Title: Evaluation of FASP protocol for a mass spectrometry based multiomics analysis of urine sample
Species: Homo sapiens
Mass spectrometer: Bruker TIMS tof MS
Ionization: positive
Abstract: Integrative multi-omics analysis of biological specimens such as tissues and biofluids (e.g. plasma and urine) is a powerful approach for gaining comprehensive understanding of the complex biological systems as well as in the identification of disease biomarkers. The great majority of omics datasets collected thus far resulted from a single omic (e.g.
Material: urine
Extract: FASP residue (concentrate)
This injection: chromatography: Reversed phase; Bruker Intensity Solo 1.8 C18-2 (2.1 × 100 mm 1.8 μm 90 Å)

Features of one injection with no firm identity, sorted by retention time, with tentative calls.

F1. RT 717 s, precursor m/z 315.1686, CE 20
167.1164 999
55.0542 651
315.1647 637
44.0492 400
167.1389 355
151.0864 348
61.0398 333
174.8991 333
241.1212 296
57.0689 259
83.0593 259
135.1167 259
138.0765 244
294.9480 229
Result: Small ions: 167.1164 C9H15N2O+, 138.0765 C5H8N5+, 83.0593 C4H7N2+, 55.0542 C4H7+, 44.0492 C2H6N+.

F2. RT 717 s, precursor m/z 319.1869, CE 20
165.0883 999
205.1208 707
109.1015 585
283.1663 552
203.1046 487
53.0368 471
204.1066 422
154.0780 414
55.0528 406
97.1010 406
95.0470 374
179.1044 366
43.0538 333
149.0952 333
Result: Best ion formula, uncertain: C19H27O4+. A better scan would help confirm this.

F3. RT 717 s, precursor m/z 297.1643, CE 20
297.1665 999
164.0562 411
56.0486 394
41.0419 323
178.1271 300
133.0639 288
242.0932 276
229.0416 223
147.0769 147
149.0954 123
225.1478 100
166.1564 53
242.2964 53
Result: Small ions: 149.0954 C10H13O+, 56.0486 C3H6N+.

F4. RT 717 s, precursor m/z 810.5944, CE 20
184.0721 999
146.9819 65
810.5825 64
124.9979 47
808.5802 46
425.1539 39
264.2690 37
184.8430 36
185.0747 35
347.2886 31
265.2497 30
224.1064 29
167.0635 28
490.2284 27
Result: Probably PC 38:4, C46H84NO8P, as [M+H]+. A better scan would help confirm this.
Assigned peaks: 184.0721 C5H15NO4P+; 124.9979 C2H6O4P+

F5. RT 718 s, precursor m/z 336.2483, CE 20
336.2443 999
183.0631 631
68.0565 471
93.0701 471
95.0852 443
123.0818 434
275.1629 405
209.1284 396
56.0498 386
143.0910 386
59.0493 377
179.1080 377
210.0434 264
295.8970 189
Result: Small ions: 95.0852 C7H11+, 59.0493 C3H7O+.

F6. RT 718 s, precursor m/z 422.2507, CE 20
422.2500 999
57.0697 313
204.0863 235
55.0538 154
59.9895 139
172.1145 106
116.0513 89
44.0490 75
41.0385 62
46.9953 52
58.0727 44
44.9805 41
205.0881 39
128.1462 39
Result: Small ions: 57.0697 C4H9+, 55.0538 C4H7+, 44.0490 C2H6N+, 41.0385 C3H5+.

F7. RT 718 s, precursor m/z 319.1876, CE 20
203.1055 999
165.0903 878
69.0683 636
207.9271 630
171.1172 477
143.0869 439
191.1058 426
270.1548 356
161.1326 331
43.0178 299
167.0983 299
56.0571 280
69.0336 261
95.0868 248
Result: Best ion formula, uncertain: C19H27O4+.

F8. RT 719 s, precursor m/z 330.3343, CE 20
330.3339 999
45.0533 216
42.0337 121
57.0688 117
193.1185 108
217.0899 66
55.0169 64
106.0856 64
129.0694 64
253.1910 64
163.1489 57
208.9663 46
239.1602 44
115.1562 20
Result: Best ion formula, uncertain: C20H44NO2+. A better scan would help confirm this.

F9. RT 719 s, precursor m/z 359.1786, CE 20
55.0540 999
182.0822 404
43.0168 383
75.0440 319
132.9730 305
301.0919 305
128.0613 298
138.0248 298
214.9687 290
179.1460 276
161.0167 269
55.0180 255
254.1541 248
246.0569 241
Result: Small ions: 75.0440 C3H7O2+, 55.0540 C4H7+.

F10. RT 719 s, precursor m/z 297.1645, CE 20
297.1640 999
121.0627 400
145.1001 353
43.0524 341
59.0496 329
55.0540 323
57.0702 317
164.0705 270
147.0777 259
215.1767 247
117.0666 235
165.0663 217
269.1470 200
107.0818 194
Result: Small ions: 145.1001 C11H13+, 55.0540 C4H7+.

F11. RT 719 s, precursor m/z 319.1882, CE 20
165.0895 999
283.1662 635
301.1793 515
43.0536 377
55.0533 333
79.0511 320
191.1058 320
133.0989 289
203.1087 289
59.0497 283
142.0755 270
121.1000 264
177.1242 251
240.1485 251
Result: Best ion formula, uncertain: C19H27O4+. A better scan would help confirm this.

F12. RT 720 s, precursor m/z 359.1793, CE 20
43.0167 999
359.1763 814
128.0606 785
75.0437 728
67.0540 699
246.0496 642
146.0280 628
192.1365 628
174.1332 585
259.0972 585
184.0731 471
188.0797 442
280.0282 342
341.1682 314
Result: Small ions: 174.1332 C6H16N5O+, 75.0437 C3H7O2+, 67.0540 C5H7+.

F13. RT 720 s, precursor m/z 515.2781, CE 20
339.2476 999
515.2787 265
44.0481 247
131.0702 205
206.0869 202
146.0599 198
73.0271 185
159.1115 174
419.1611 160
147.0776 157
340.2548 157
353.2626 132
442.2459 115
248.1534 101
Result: Neutral losses: C6H8O6 to 339.2476. Small ions: 159.1115 C7H15N2O2+.

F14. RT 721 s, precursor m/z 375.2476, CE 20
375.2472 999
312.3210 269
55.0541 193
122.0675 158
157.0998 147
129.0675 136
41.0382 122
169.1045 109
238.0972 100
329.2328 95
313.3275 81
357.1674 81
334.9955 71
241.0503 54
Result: Small ions: 157.0998 C12H13+, 55.0541 C4H7+, 41.0382 C3H5+.

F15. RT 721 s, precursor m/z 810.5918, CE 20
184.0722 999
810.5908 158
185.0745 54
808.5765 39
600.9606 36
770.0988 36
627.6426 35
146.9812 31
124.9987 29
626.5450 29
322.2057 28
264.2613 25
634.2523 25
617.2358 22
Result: C46H85NO8P+; most likely C46H84NO8P as [M+H]+. No structure assigned. Likely class: Glycerophospholipids.
Assigned peaks: 810.5908 C46H85NO8P+ precursor; 184.0722 C5H15NO4P+

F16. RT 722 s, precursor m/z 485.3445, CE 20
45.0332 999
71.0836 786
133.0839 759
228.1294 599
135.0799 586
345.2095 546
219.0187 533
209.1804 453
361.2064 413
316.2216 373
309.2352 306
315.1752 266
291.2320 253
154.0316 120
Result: Best ion formula, uncertain: C27H49O7+. A better scan would help confirm this. Some main peaks are unassigned, so the spectrum may be mixed.

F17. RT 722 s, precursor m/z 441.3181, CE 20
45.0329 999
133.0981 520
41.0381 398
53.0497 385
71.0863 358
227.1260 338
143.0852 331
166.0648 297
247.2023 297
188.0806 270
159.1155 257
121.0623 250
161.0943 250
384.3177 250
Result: Small ions: 159.1155 C12H15+, 45.0329 C2H5O+, 41.0381 C3H5+. The spectrum may be mixed.

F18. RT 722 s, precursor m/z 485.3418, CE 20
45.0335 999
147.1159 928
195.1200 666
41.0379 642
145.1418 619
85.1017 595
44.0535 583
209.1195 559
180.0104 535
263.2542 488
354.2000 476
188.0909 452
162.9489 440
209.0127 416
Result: Best ion formula, uncertain: C27H49O7+. A better scan would help confirm this. Some main peaks are unassigned, so the spectrum may be mixed.

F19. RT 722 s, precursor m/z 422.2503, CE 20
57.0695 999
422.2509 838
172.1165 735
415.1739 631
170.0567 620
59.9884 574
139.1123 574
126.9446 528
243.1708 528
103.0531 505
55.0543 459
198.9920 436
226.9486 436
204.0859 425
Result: Small ions: 103.0531 C8H7+, 57.0695 C4H9+, 55.0543 C4H7+.

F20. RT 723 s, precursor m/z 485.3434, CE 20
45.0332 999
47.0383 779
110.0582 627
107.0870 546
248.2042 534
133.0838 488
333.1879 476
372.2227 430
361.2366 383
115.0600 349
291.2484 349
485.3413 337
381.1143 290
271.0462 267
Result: Best ion formula, uncertain: C27H49O7+. A better scan would help confirm this.

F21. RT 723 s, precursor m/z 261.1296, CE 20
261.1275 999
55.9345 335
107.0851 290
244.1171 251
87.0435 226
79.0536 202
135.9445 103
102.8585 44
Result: Small ions: 107.0851 C8H11+, 79.0536 C6H7+.

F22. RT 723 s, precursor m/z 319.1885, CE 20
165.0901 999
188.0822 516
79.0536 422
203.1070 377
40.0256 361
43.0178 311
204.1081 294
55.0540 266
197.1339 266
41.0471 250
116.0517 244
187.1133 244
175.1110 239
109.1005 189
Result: Small ions: 165.0901 C10H13O2+, 109.1005 C8H13+, 79.0536 C6H7+, 55.0540 C4H7+, 43.0178 C2H3O+.

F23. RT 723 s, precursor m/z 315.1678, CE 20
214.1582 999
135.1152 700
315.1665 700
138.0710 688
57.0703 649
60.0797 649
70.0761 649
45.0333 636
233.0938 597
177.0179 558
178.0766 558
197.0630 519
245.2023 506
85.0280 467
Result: Small ions: 85.0280 C4H5O2+, 45.0333 C2H5O+. Possible markers: 85.0280 (the acylcarnitine marker).

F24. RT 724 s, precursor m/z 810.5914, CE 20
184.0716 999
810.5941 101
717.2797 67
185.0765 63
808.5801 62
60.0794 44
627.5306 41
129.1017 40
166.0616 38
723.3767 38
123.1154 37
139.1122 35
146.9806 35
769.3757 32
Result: C46H85NO8P+; most likely C46H84NO8P as [M+H]+. No structure assigned.
Assigned peaks: 810.5941 C46H85NO8P+ precursor; 627.5306 C41H71O4+; 184.0716 C5H15NO4P+; 60.0794 C3H10N+

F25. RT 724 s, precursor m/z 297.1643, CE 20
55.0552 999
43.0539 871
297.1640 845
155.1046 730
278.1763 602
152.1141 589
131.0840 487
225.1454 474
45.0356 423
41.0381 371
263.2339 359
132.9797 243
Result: Small ions: 131.0840 C10H11+, 43.0539 C3H7+, 41.0381 C3H5+.

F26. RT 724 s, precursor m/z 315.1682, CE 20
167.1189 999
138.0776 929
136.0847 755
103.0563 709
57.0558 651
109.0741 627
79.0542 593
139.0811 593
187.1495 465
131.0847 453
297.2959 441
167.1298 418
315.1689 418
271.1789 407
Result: Neutral losses: CO2 to 271.1789. Small ions: 131.0847 C10H11+. The spectrum may be mixed.

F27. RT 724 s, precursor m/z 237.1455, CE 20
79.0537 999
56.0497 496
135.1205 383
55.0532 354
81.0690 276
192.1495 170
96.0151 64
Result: C14H21O3+; most likely C14H20O3 as [M+H]+. No structure assigned. A better scan would help confirm this.
Assigned peaks: 192.1495 C13H20O+•; 81.0690 C6H9+; 79.0537 C6H7+; 55.0532 C4H7+

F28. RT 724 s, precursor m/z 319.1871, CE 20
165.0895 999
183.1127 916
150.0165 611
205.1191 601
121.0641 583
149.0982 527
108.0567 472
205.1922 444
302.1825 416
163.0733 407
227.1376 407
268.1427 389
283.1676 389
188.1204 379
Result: Best ion formula, uncertain: C19H27O4+. Some main peaks are unassigned, so the spectrum may be mixed.

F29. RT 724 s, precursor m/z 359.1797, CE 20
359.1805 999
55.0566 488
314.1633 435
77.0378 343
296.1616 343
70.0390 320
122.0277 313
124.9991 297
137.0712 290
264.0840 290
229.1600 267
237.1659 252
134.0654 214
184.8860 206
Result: Small ions: 77.0378 C6H5+, 70.0390 C2H4N3+.
